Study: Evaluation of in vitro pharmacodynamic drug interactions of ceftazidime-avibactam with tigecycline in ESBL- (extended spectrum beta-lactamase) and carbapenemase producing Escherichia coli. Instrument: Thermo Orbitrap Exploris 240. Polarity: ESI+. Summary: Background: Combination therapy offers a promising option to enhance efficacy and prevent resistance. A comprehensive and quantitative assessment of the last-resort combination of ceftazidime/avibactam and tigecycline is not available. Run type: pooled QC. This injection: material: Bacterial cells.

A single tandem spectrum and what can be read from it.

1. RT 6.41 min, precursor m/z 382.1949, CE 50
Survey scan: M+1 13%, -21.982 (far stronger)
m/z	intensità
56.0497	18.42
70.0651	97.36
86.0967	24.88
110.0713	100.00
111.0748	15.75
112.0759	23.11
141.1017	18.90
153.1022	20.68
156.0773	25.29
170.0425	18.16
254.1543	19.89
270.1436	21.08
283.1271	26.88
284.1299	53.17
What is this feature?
C16H29N3NaO6+; most likely C16H29N3O6 as [M+Na]+. No structure assigned.
